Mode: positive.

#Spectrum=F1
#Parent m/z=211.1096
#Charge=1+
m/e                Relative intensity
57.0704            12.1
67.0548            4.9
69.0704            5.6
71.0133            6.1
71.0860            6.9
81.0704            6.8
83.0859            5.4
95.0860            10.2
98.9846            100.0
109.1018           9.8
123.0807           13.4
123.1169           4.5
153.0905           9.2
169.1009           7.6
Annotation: Best ion formula, uncertain: C8H20O4P+. Confidence 0.73. Elutes at 589 s.
Annotated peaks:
  57.0704: C4H9+
  67.0548: C5H7+
  69.0704: C5H9+
  71.0860: C5H11+
  81.0704: C6H9+
  83.0859: C6H11+
  95.0860: C7H11+
  98.9846: H4O4P+
  109.1018: C8H13+
  123.0807: C8H11O+

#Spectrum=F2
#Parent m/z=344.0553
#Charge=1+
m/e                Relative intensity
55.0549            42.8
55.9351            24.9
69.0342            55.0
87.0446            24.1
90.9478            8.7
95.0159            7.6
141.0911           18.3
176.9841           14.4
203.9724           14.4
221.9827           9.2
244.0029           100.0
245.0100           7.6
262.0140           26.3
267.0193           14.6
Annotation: Probably not a sample metabolite as such: iron adduct ion, FeC13H20O7+. Confidence 0.55. Elutes at 562 s.

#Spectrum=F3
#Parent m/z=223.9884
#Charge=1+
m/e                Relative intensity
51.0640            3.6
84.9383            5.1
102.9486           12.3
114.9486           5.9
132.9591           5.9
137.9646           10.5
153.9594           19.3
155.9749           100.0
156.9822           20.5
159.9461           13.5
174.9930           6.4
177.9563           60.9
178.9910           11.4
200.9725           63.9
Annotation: Likely inorganic or metal-containing ion. Confidence 0.80. Elutes at 585 s.

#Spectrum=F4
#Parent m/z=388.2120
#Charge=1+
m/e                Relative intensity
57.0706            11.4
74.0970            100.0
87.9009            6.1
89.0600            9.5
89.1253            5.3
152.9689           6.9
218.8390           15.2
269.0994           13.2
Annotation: Best ion formula, uncertain: C22H30NO5+. Confidence 0.58. Elutes at 574 s.
Annotated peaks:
  57.0706: C4H9+

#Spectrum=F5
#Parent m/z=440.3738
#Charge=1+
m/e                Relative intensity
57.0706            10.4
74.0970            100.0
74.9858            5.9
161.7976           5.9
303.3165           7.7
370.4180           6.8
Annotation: Best ion formula, uncertain: C26H50NO4+. Confidence 0.85. Elutes at 572 s.
Annotated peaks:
  57.0706: C4H9+
  74.0970: C4H12N+

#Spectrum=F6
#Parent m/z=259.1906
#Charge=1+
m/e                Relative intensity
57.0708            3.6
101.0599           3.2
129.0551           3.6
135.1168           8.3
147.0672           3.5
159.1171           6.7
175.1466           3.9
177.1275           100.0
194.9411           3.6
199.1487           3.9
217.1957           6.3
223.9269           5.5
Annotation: Best ion formula, uncertain: C14H27O4+. Confidence 0.74. Elutes at 582 s.
Ranked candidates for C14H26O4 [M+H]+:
  COCC=CC1(O)CCCCC1CC(OC)OC 10%
  Diisobutyl adipate, CC(C)COC(=O)CCCCC(=O)OCC(C)C 8%
  dimethyl (5S,6S)-5,6-dimethyldecanedioate, COC(=O)CCCC(C)C(C)CCCC(=O)OC 3%
  none of these 79%
Annotated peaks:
  135.1168: C10H15+
  159.1171: C12H15+
  177.1275: C12H17O+

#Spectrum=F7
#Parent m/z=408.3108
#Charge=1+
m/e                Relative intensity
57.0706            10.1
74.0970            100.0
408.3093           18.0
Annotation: Best ion formula, uncertain: C24H42NO4+. Confidence 0.83. Elutes at 576 s.
Ranked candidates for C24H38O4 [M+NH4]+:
  Diisooctyl phthalate, CC(C)CCCCCOC(=O)c1ccccc1C(=O)OCCCCCC(C)C 15%
  Bis(2-ethylhexyl) terephthalate, CCCCC(CC)COC(=O)c1ccc(C(=O)OCC(CC)CCCC)cc1 4%
  none of these 81%
Annotated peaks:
  57.0706: C4H9+
  74.0970: C4H12N+
  408.3093: C24H42NO4+ (precursor)

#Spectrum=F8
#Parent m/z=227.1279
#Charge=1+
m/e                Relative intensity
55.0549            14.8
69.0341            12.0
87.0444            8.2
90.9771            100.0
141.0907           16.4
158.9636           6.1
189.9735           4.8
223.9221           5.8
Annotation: Likely formula C12H18O4 ([M+H]+, ion C12H19O4+). Much of the strong signal is not assigned to this ion. Elutes at 562 s.

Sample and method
MS platform: Q Exactive HF
Preparation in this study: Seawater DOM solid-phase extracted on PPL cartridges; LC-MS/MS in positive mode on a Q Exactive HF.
Method: LC-MS/MS positive mode, Q Exactive HF
Run type: pooled QC
Project: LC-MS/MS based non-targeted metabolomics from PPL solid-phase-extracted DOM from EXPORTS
